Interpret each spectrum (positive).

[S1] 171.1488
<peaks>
• (72.0446 : 56) <C3H6NO+ loss of C6H13N>
• (83.0855 : 16) <C6H11+ loss of C3H8N2O>
• (88.9524 : 13)
• (89.0709 : 85) <C3H9N2O+ loss of C6H10>
• (89.9397 : 5)
• (97.0069 : 3)
• (107.9503 : 3)
• (130.0078 : 3)
• (130.9662 : 24)
• (148.0184 : 4)
• (148.9768 : 35)
• (171.1491 : 100) <C9H19N2O+ (precursor)>
</peaks>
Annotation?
Tentatively 3-Cyclohexyl-1,1-dimethylurea, CN(C)C(=O)NC1CCCCC1 (C9H18N2O, [M+H]+). Estimated probability 0.59. Eluted at 314 s.
Structure candidates for C9H18N2O [M+H]+, most likely first: 3-Cyclohexyl-1,1-dimethylurea, CN(C)C(=O)NC1CCCCC1 0.59 | other 0.41

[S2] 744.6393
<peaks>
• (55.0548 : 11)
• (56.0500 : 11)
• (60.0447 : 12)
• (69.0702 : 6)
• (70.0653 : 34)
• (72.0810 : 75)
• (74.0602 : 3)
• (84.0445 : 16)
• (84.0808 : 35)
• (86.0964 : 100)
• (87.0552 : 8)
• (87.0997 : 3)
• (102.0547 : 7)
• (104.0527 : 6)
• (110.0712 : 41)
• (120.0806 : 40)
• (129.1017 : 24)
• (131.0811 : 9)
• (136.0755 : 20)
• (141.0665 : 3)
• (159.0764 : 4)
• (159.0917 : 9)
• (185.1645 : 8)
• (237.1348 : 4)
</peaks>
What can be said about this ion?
Low-mass fragments fit 159.0917 C10H11N2+, 136.0755 C8H10NO+, 131.0811 C5H11N2O2+, 120.0806 C8H10N+, 110.0712 C5H8N3+, 102.0547 C4H8NO2+, 87.0552 C3H7N2O+, 86.0964 C5H12N+, 84.0808 C5H10N+, 84.0445 C4H6NO+, 72.0810 C4H10N+, 70.0653 C4H8N+, 69.0702 C5H9+, 60.0447 C2H6NO+, 56.0500 C3H6N+, 55.0548 C4H7+. Often a marker: 136.0755 (tyrosine immonium), 120.0806 (phenylalanine immonium), 110.0712 (histidine immonium); isomers are possible. Eluted at 314 s.

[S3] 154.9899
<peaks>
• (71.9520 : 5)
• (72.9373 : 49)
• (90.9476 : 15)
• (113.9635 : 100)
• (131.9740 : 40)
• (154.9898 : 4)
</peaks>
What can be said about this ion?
Likely inorganic or metal-containing ion. Estimated probability 0.80. Eluted at 315 s.

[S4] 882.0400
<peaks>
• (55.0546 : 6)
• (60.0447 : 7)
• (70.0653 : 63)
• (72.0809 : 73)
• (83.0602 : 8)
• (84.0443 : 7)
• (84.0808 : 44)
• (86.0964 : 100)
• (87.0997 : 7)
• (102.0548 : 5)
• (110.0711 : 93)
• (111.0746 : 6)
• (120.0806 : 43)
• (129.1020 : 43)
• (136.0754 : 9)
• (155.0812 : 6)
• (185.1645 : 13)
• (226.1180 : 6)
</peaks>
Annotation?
Low-mass fragments fit 155.0812 C7H11N2O2+, 136.0754 C8H10NO+, 129.1020 C6H13N2O+, 120.0806 C8H10N+, 110.0711 C5H8N3+, 102.0548 C4H8NO2+, 86.0964 C5H12N+, 84.0808 C5H10N+, 84.0443 C4H6NO+, 83.0602 C4H7N2+, 72.0809 C4H10N+, 70.0653 C4H8N+, 60.0447 C2H6NO+, 55.0546 C4H7+. Often a marker: 120.0806 (phenylalanine immonium), 110.0711 (histidine immonium), 86.0964 (leucine or isoleucine immonium); isomers are possible. Eluted at 317 s.

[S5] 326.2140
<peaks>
• (67.0543 : 9) <C5H7+>
• (69.0701 : 10) <C5H9+>
• (70.1026 : 6)
• (80.9478 : 6)
• (81.0699 : 100) <C6H9+>
• (88.0214 : 10) <C3H6NS+>
• (88.0389 : 9) <C3H6NO2+>
• (93.0700 : 22) <C7H9+>
• (95.0854 : 85) <C7H11+>
• (98.9841 : 54)
• (107.0853 : 27) <C8H11+>
• (109.1010 : 51) <C8H13+>
• (111.1166 : 8) <C8H15+>
• (121.1010 : 28) <C9H13+>
• (122.0271 : 49) <C3H8NO2S+>
• (123.1166 : 37) <C9H15+>
• (135.1165 : 39) <C10H15+>
• (137.1322 : 10) <C10H17+>
• (149.1323 : 84) <C11H17+>
• (174.9937 : 6)
• (205.1950 : 29) <C15H25+>
• (237.1681 : 8)
• (239.1819 : 10) <C15H27S+ loss of C3H5NO2>
• (326.2159 : 47) <C18H32NO2S+ (precursor)>
</peaks>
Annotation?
Tentatively S-farnesylcysteine, CC(C)=CCCC(C)=CCCC(C)=CCSCC(N)C(=O)O (C18H31NO2S, [M+H]+). Estimated probability 0.70. Eluted at 317 s.
Structure candidates for C18H31NO2S [M+H]+, most likely first: S-farnesylcysteine, CC(C)=CCCC(C)=CCCC(C)=CCSCC(N)C(=O)O 0.70 | CC(C)=CCCC(C)=CCCC(C)=CCNC(CS)C(=O)O 0.08 | other 0.22

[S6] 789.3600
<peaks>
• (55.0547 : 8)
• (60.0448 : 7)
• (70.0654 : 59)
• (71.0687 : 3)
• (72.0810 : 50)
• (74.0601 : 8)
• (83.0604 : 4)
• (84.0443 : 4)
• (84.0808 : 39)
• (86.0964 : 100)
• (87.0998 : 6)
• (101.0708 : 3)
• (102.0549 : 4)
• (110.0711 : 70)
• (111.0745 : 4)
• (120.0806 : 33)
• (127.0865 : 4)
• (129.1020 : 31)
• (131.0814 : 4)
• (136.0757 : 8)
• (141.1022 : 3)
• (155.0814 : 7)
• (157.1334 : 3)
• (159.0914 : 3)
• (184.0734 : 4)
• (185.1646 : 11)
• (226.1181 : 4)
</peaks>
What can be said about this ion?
Low-mass fragments fit 155.0814 C7H11N2O2+, 136.0757 C8H10NO+, 129.1020 C6H13N2O+, 120.0806 C8H10N+, 110.0711 C5H8N3+, 86.0964 C5H12N+, 84.0808 C5H10N+, 74.0601 C3H8NO+, 72.0810 C4H10N+, 70.0654 C4H8N+, 60.0448 C2H6NO+, 55.0547 C4H7+. Often a marker: 120.0806 (phenylalanine immonium), 110.0711 (histidine immonium), 84.0808 (lysine or pipecolate immonium); isomers are possible. Eluted at 319 s.

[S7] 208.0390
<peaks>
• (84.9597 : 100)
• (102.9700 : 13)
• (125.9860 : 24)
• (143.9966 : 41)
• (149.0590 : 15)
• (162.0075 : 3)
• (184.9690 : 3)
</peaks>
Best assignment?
Likely inorganic or metal-containing ion. Estimated probability 0.80. Eluted at 320 s.

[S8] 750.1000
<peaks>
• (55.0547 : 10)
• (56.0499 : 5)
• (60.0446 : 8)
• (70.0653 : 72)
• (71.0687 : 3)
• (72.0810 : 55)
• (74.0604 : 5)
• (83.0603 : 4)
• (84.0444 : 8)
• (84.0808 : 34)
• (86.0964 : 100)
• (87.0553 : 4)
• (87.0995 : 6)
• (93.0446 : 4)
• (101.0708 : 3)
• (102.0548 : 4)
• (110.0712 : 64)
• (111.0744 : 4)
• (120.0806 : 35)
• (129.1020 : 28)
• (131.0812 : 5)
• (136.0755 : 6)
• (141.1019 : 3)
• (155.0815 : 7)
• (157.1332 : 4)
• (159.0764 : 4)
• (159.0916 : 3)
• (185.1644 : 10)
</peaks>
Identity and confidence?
Low-mass fragments fit 155.0815 C7H11N2O2+, 136.0755 C8H10NO+, 129.1020 C6H13N2O+, 120.0806 C8H10N+, 110.0712 C5H8N3+, 86.0964 C5H12N+, 84.0808 C5H10N+, 84.0444 C4H6NO+, 74.0604 C3H8NO+, 72.0810 C4H10N+, 70.0653 C4H8N+, 60.0446 C2H6NO+, 55.0547 C4H7+. Often a marker: 120.0806 (phenylalanine immonium), 110.0712 (histidine immonium), 86.0964 (leucine or isoleucine immonium); isomers are possible. Eluted at 321 s.

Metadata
Source: Mus musculus
Acquired on: Q Exactive
Study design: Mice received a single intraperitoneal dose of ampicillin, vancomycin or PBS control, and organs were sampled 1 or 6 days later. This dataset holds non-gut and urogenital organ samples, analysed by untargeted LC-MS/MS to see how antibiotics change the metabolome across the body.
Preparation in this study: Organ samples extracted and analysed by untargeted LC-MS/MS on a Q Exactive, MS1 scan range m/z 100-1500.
Sex: female
Material: blood
Study: ABX 3D Mouse Plates 22-28
